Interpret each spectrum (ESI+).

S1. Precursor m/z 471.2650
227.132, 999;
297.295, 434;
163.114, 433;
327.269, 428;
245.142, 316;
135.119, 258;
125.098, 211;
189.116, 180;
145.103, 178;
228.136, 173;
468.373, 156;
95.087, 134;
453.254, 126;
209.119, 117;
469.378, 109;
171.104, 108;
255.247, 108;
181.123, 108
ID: Neutral losses: H2O to 453.254. Low-mass fragments fit 145.103 C11H13+, 125.098 C8H13O+. Retention 5.2 min.

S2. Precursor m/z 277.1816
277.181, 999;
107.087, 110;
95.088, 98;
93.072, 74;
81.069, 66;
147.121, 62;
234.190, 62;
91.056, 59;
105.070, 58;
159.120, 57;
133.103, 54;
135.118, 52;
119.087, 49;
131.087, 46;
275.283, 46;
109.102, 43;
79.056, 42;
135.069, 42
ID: Best ion formula, uncertain: C17H25O3+. This scan alone may not settle the call. Retention 5.3 min.

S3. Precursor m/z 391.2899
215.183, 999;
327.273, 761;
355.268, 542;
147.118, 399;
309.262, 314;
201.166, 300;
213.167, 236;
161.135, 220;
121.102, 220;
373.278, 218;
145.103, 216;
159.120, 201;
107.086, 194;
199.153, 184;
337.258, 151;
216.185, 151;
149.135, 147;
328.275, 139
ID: Neutral losses: H2O to 373.278, 2 H2O to 355.268, 3 H2O to 337.258, CH2O2 + H2O to 327.273. Low-mass fragments fit 147.118 C11H15+, 121.102 C9H13+, 107.086 C8H11+. Formula candidates: C21H43O4S+ (score 0.21, explains 81%). Retention 5.3 min.

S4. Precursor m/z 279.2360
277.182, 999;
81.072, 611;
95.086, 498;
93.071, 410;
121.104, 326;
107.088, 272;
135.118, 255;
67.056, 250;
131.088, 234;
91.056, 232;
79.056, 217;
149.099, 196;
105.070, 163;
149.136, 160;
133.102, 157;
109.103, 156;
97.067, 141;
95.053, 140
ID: Low-mass fragments fit 79.056 C6H7+. Retention 5.3 min.

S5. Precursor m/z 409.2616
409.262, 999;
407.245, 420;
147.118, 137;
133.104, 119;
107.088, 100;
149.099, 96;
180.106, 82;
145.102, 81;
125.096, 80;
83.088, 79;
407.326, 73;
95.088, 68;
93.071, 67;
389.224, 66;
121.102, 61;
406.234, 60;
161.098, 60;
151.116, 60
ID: Low-mass fragments fit 147.118 C11H15+, 145.102 C11H13+, 121.102 C9H13+, 93.071 C7H9+. Retention 5.3 min.

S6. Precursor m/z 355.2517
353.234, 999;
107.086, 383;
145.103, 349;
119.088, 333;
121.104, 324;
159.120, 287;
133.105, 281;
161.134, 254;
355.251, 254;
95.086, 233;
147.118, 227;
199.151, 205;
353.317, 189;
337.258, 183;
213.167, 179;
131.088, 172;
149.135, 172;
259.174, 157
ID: Best ion formula, uncertain: C20H35O5+. Much of the strong signal is not assigned to this ion. Retention 5.4 min.

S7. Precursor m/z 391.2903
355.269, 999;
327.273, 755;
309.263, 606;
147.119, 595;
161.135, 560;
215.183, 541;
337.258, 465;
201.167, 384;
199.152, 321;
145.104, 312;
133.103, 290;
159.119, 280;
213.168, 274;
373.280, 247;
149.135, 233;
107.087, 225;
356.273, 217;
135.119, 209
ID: Neutral losses: H2O to 373.280, 2 H2O to 355.269, 3 H2O to 337.258, CH2O2 + H2O to 327.273. Formula candidates: C21H43O4S+ (score 0.09, explains 58%). Retention 5.4 min.

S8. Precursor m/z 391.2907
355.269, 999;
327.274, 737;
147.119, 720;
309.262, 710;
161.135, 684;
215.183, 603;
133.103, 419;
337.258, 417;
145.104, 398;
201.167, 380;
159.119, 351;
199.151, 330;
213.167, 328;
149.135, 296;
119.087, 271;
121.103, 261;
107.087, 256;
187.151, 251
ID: Neutral losses: 2 H2O to 355.269, 3 H2O to 337.258, CH2O2 + H2O to 327.274. Low-mass fragments fit 119.087 C9H11+. Retention 5.4 min.

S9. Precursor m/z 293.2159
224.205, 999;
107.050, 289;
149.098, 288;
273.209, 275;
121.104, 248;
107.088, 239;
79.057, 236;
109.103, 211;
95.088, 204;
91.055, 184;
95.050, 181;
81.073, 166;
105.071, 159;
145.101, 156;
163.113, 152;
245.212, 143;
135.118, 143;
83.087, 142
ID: Neutral losses: HF to 273.209, CH4S to 245.212. Low-mass fragments fit 91.055 C7H7+. Commonly read as 91.055 (benzyl or tropylium), though other structures fit. Retention 5.4 min.

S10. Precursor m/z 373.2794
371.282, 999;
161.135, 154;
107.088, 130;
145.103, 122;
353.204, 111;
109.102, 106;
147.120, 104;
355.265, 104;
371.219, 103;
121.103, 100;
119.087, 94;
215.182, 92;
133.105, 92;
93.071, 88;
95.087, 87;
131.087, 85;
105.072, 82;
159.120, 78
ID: Best ion formula, uncertain: C18H37N4O4+. The call may need more than this one scan. Much of the strong signal is not assigned to this ion. Retention 5.4 min.

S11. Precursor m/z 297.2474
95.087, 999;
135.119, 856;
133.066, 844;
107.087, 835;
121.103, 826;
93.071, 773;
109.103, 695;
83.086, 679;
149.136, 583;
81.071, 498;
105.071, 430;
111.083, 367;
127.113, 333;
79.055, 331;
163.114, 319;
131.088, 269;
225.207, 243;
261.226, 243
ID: Neutral losses: 2 H2O to 261.226. Low-mass fragments fit 95.087 C7H11+, 93.071 C7H9+, 83.086 C6H11+, 79.055 C6H7+. Retention 5.4 min.

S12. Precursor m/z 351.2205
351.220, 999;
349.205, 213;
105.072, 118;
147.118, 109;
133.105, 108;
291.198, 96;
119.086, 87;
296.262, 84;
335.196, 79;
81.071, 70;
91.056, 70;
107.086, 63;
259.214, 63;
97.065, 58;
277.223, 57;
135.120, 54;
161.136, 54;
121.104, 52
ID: Low-mass fragments fit 147.118 C11H15+, 119.086 C9H11+, 107.086 C8H11+, 81.071 C6H9+. Retention 5.4 min.

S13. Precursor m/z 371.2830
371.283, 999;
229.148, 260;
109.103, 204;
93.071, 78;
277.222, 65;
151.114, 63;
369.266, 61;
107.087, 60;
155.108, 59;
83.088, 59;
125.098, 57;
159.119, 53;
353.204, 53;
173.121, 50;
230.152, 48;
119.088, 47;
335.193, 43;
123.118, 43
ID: Low-mass fragments fit 155.108 C9H15O2+, 123.118 C9H15+, 109.103 C8H13+, 93.071 C7H9+. Retention 5.5 min.

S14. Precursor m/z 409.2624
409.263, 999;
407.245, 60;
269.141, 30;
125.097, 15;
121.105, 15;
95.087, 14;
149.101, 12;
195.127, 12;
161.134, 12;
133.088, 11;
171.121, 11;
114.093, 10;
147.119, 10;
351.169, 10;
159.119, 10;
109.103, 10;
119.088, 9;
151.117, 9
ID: Low-mass fragments fit 161.134 C12H17+, 125.097 C8H13O+, 114.093 C6H12NO+, 95.087 C7H11+. Retention 5.5 min.

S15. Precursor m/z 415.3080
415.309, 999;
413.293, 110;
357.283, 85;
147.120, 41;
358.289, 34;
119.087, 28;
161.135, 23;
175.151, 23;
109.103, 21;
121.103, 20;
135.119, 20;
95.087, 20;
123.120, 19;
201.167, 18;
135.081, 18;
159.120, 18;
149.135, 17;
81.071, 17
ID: Low-mass fragments fit 121.103 C9H13+, 119.087 C9H11+, 81.071 C6H9+. Retention 5.5 min.

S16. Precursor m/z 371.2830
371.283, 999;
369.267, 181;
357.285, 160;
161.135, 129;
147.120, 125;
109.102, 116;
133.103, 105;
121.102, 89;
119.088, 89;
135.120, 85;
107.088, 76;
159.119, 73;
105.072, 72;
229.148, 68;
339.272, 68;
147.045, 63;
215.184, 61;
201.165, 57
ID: Low-mass fragments fit 121.102 C9H13+, 109.102 C8H13+. Retention 5.5 min.

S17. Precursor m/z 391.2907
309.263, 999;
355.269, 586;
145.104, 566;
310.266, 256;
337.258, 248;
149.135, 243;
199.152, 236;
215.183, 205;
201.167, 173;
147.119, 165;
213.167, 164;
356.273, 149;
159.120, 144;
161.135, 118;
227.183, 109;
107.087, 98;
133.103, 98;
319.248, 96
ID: Neutral losses: 2 H2O to 355.269, 3 H2O to 337.258. Retention 5.6 min.

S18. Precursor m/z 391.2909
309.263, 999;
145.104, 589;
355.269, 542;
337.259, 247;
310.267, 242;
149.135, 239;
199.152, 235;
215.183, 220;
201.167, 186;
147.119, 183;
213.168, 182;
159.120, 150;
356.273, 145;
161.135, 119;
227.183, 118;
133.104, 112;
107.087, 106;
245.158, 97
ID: Neutral losses: 2 H2O to 355.269, 3 H2O to 337.259. Retention 5.6 min.

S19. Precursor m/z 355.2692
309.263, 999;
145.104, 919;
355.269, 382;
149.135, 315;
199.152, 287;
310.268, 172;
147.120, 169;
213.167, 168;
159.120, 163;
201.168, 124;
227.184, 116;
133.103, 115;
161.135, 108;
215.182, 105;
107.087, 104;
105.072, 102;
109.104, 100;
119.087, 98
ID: Neutral losses: CH2O2 to 309.263. Low-mass fragments fit 119.087 C9H11+, 107.087 C8H11+. Retention 5.6 min.

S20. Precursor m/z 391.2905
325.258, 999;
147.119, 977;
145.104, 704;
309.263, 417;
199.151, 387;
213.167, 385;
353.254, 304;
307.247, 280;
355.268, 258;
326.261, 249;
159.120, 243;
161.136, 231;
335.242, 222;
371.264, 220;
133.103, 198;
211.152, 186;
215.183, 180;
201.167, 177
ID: Neutral losses: 2 H2O to 355.268. Retention 5.7 min.

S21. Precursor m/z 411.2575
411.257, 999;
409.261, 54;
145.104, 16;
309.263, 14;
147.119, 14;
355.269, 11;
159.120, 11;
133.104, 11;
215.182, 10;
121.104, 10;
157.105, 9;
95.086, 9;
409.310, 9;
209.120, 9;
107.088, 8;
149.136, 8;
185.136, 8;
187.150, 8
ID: Low-mass fragments fit 95.086 C7H11+. Retention 5.7 min.

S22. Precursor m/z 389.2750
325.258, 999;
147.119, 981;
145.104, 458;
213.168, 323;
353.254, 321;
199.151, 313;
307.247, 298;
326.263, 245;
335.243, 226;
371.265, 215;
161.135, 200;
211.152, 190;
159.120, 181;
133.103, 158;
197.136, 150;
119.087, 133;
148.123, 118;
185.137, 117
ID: Neutral losses: H2O to 371.265, 2 H2O to 353.254, 3 H2O to 335.243, CH2O2 + H2O to 325.258. Low-mass fragments fit 119.087 C9H11+. Retention 5.7 min.

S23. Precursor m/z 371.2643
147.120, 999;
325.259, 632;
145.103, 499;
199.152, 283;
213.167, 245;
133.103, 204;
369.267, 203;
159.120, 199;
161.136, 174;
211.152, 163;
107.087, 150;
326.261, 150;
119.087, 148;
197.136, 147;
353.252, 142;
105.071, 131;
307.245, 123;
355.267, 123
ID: Neutral losses: CH2O2 to 325.259. Low-mass fragments fit 107.087 C8H11+. Retention 5.7 min.

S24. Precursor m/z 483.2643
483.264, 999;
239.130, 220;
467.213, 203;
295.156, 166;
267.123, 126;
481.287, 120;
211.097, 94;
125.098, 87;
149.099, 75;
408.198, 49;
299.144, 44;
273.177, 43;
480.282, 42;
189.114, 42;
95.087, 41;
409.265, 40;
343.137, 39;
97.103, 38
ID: Neutral losses: C2H2O3 to 409.265. Retention 5.7 min.

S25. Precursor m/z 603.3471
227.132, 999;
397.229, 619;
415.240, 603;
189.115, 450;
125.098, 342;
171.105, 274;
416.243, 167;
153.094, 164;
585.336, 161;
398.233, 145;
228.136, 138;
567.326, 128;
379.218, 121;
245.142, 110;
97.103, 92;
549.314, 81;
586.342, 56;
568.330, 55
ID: Neutral losses: H2O to 585.336, 2 H2O to 567.326. Retention 5.7 min.

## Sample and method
Species: Homo sapiens
Instrument: impact
Study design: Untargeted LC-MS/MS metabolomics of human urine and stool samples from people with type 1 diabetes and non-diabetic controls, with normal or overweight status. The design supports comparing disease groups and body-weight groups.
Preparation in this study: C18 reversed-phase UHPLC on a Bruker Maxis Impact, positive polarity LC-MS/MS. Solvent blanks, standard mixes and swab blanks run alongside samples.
This injection: material: Urine; method: C18 RP-UHPLC, positive mode, Bruker Maxis Impact
Study: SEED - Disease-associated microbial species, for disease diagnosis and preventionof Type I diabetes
